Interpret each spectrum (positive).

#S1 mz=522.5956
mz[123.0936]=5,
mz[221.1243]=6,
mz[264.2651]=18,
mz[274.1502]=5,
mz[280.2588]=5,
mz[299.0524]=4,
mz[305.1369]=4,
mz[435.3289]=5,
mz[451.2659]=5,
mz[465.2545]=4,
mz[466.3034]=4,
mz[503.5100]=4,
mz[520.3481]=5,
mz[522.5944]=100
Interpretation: Best ion formula, uncertain: C36H76N+. A better scan would help confirm this. It comes off at 629 s.

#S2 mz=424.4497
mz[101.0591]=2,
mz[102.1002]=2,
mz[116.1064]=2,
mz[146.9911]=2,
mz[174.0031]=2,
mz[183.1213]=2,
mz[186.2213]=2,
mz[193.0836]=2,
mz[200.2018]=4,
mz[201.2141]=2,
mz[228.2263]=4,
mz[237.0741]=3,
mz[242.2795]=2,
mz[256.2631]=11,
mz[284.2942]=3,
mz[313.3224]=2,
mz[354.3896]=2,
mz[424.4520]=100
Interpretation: Ion C28H58NO+, likely [M+H]+ of C28H57NO; structure open. It comes off at 631 s.

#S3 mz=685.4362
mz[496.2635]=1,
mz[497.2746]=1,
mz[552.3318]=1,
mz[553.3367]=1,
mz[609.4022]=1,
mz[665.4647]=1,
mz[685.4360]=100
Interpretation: Best ion formula, uncertain: C42H63NaO4P+. This ion alone may not settle the call. It comes off at 644 s.

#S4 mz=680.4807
mz[383.1394]=3,
mz[439.2022]=25 "C26H32O4P+",
mz[440.2106]=4,
mz[495.2654]=100 "C30H40O4P+",
mz[496.2697]=24,
mz[497.2731]=4,
mz[551.3280]=91 "C34H48O4P+",
mz[552.3313]=28,
mz[553.3352]=6,
mz[607.3912]=72 "C38H56O4P+ (C4H11N lost)",
mz[608.3965]=24,
mz[609.4012]=7,
mz[663.4538]=38 "C42H64O4P+ (NH3 lost)",
mz[664.4550]=19,
mz[665.4553]=4
Interpretation: [M+NH4]+ of C42H63O4P, probably Tris(2,4-di-tert-butylphenyl)phosphate, CC(C)(C)c1ccc(OP(=O)(Oc2ccc(C(C)(C)C)cc2C(C)(C)C)Oc2ccc(C(C)(C)C)cc2C(C)(C)C)c(C(C)(C)C)c1. It comes off at 644 s.
Chance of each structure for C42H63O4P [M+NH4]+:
Tris(2,4-di-tert-butylphenyl)phosphate, CC(C)(C)c1ccc(OP(=O)(Oc2ccc(C(C)(C)C)cc2C(C)(C)C)Oc2ccc(C(C)(C)C)cc2C(C)(C)C)c(C(C)(C)C)c1 80%
something else 20%

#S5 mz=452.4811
mz[88.0756]=1 "C4H10NO+",
mz[102.0931]=3,
mz[109.0906]=1,
mz[138.0250]=1,
mz[200.2006]=7 "C12H26NO+",
mz[201.2015]=1,
mz[228.2312]=11 "C14H30NO+",
mz[229.2419]=1,
mz[242.2862]=1,
mz[247.2358]=1,
mz[256.2642]=3 "C16H34NO+",
mz[257.2647]=2,
mz[274.1824]=1,
mz[284.2601]=1,
mz[284.2989]=1,
mz[285.1633]=1,
mz[333.1762]=1,
mz[340.3447]=1,
mz[450.4628]=1,
mz[452.4821]=100 "C30H62NO+ (precursor)"
Interpretation: [M+H]+ of C30H61NO; a weak lead is N-hexadecyltetradecanamide, CCCCCCCCCCCCCCCCNC(=O)CCCCCCCCCCCCC or something close to it. A better scan would help confirm this. It comes off at 666 s.
Chance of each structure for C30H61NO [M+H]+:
N-octadecyldodecanamide, CCCCCCCCCCCCCCCCCCNC(=O)CCCCCCCCCCC 29%
N-hexadecyltetradecanamide, CCCCCCCCCCCCCCCCNC(=O)CCCCCCCCCCCCC 16%
N-tetradecylhexadecanamide, CCCCCCCCCCCCCCCC(=O)NCCCCCCCCCCCCCC 5%
N-dodecyloctadecanamide, CCCCCCCCCCCCCCCCCC(=O)NCCCCCCCCCCCC 4%
something else 46%

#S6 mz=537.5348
mz[281.2954]=13 "C18H37N2+",
mz[282.2779]=100 "C18H36NO+",
mz[283.2804]=18,
mz[299.3038]=13 "C18H39N2O+",
mz[300.3102]=4
Interpretation: [M+H]+ of C34H68N2O2; a weak lead is N-[2-(hexadecanoylamino)ethyl]hexadecanamide, CCCCCCCCCCCCCCCC(=O)NCCNC(=O)CCCCCCCCCCCCCCC or something close to it. Class: Fatty Acyls. It comes off at 672 s.
Chance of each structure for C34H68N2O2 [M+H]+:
N-[2-(hexadecanoylamino)ethyl]hexadecanamide, CCCCCCCCCCCCCCCC(=O)NCCNC(=O)CCCCCCCCCCCCCCC 68%
something else 32%

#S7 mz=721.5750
mz[121.1023]=5,
mz[147.1134]=5,
mz[161.1305]=10,
mz[162.1371]=6,
mz[231.2664]=6,
mz[259.2404]=6 "C19H31+",
mz[273.2617]=12,
mz[277.2163]=6 "C18H29O2+",
mz[289.2765]=6,
mz[336.2495]=7,
mz[350.2029]=5,
mz[353.2272]=93 "C27H29+",
mz[354.2381]=33 "C20H34O5+•",
mz[369.3463]=18,
mz[495.2645]=9,
mz[508.0807]=6,
mz[551.3229]=6,
mz[663.4446]=5,
mz[666.5908]=6,
mz[719.5510]=8,
mz[721.5739]=100 "C47H77O5+ (precursor)"
Interpretation: Likely the lipid CE 20:4;O3 (C47H76O5, [M+H]+). It comes off at 678 s.

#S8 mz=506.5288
mz[102.0856]=5,
mz[109.1033]=4,
mz[128.1426]=4 "C8H18N+",
mz[131.0062]=3,
mz[131.0836]=3,
mz[139.1447]=4,
mz[184.2064]=4 "C12H26N+",
mz[198.2196]=4,
mz[226.2529]=5 "C15H32N+",
mz[239.2354]=6 "C16H31O+",
mz[256.2620]=35 "C16H34NO+",
mz[266.2867]=4,
mz[268.3004]=97 "C18H38N+",
mz[269.3022]=10,
mz[503.3198]=5,
mz[504.3244]=3,
mz[506.5298]=100 "C34H68NO+ (precursor)"
Interpretation: Best ion formula, uncertain: C34H68NO+. A better scan would help confirm this. It comes off at 710 s.
Chance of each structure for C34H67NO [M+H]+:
N-[(Z)-octadec-9-enyl]hexadecanamide, CCCCCCCCC=CCCCCCCCCNC(=O)CCCCCCCCCCCCCCC 29%
something else 71%

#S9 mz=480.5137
mz[88.0776]=2,
mz[102.0899]=1,
mz[228.2327]=6 "C14H30NO+",
mz[229.2381]=1,
mz[242.2751]=2,
mz[256.2629]=10 "C16H34NO+",
mz[284.2928]=2 "C18H38NO+",
mz[299.0591]=1,
mz[324.3279]=1,
mz[402.9907]=1,
mz[421.3596]=1,
mz[480.5127]=100 "C32H66NO+ (precursor)"
Interpretation: Ion C32H66NO+, likely [M+H]+ of C32H65NO; structure open. Class: Fatty Acyls. A better scan would help confirm this. It comes off at 711 s.
Chance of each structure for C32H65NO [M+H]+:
N-hexadecylhexadecanamide, CCCCCCCCCCCCCCCCNC(=O)CCCCCCCCCCCCCCC 30%
N-octadecyltetradecanamide, CCCCCCCCCCCCCCCCCCNC(=O)CCCCCCCCCCCCC 26%
N-tetradecyloctadecanamide, CCCCCCCCCCCCCCCCCC(=O)NCCCCCCCCCCCCCC 3%
something else 41%

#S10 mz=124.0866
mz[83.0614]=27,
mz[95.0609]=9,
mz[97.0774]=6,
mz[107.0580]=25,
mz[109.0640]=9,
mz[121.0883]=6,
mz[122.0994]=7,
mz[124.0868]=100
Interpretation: The ion is C6H10N3+. A better scan would help confirm this. It comes off at 725 s.

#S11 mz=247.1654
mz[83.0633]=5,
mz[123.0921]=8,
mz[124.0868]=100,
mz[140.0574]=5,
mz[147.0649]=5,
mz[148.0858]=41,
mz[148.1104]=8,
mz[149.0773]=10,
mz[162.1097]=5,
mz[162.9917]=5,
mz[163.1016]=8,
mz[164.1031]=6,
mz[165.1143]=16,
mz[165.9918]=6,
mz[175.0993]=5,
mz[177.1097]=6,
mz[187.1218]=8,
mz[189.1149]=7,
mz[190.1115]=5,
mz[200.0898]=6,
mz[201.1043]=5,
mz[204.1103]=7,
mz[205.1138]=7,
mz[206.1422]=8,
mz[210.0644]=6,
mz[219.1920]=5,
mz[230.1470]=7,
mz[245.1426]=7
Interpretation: Best ion formula, uncertain: C11H23N2O4+. It comes off at 727 s.

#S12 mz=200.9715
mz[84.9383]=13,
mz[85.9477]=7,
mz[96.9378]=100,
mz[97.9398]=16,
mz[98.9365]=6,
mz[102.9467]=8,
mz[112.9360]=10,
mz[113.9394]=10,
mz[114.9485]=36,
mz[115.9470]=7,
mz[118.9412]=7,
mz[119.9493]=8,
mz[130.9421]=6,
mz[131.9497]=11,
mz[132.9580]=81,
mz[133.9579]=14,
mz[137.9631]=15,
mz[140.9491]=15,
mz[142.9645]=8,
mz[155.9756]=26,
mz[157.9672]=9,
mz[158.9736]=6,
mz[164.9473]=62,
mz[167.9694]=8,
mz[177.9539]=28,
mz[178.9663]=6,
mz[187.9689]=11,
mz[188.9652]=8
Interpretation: Likely inorganic or metal-containing ion. A better scan would help confirm this. It comes off at 730 s.

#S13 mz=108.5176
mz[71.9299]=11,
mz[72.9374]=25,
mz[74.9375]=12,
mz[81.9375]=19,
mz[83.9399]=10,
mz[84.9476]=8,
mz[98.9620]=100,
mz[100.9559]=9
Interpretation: Likely inorganic or metal-containing ion. It comes off at 732 s.

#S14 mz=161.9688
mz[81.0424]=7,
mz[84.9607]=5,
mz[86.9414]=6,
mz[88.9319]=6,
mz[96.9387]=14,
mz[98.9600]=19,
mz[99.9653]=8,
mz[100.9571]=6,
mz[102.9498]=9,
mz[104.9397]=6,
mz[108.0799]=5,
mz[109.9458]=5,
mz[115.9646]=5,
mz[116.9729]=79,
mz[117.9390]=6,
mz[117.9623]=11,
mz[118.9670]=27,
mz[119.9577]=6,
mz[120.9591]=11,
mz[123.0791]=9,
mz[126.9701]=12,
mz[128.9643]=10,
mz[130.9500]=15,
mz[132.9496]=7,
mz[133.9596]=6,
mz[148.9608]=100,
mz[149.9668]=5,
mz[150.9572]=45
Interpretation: Likely inorganic or metal-containing ion. It comes off at 732 s.

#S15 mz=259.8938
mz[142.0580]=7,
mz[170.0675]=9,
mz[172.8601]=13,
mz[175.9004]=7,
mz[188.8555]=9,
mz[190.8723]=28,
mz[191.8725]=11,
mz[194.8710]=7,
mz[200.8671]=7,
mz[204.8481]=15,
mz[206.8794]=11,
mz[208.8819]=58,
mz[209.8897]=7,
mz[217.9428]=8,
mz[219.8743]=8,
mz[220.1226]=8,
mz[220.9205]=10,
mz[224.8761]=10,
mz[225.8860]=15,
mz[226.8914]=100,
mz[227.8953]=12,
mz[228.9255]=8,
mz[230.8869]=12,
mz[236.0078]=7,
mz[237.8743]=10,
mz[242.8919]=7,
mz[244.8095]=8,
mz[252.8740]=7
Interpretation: Likely inorganic or metal-containing ion. It comes off at 736 s.

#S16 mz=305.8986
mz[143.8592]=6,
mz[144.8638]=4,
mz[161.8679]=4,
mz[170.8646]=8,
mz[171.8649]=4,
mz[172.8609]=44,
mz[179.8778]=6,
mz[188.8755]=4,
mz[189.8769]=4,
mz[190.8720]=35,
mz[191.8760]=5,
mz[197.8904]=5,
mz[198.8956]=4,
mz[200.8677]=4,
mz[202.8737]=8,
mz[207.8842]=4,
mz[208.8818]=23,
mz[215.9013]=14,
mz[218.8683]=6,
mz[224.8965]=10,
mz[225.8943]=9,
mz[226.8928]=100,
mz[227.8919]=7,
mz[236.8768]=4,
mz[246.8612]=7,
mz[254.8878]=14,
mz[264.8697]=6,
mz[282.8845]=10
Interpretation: Likely inorganic or metal-containing ion. It comes off at 740 s.

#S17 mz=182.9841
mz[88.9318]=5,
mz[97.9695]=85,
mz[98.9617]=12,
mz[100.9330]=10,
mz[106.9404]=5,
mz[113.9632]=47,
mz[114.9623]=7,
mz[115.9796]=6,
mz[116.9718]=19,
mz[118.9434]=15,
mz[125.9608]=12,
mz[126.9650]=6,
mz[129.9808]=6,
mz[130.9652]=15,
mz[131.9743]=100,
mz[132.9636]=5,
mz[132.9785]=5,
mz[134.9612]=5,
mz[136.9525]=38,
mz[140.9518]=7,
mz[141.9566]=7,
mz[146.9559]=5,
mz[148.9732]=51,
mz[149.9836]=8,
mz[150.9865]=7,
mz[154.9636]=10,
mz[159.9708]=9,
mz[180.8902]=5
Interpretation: Likely inorganic or metal-containing ion. It comes off at 744 s.

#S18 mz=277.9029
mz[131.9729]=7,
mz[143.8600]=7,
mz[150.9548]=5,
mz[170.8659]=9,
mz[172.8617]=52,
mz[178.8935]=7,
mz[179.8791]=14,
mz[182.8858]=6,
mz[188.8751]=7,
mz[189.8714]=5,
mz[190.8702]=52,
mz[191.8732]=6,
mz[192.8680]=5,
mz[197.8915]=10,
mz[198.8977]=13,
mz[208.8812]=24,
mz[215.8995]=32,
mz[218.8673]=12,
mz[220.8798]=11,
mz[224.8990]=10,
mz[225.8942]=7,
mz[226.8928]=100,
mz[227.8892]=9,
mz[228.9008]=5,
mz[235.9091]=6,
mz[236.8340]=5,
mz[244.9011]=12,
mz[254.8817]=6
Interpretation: Likely inorganic or metal-containing ion. It comes off at 745 s.

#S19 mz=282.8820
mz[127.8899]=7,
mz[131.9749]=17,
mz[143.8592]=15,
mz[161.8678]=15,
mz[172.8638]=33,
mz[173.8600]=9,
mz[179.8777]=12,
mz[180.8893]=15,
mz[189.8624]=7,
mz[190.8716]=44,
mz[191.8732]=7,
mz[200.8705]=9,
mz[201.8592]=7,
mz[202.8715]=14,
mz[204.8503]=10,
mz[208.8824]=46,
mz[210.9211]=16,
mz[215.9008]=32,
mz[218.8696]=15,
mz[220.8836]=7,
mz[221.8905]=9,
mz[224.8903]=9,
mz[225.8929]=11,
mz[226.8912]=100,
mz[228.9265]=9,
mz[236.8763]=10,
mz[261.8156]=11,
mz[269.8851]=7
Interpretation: Likely inorganic or metal-containing ion. It comes off at 746 s.

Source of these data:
Source: Mus musculus
MS platform: impact
Study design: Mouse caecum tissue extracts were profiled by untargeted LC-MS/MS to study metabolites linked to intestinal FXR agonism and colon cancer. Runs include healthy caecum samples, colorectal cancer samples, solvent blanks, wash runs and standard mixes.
Extract: methanol-water (1:1)
Material: caecum tissue
Health: colorectal cancer
Method: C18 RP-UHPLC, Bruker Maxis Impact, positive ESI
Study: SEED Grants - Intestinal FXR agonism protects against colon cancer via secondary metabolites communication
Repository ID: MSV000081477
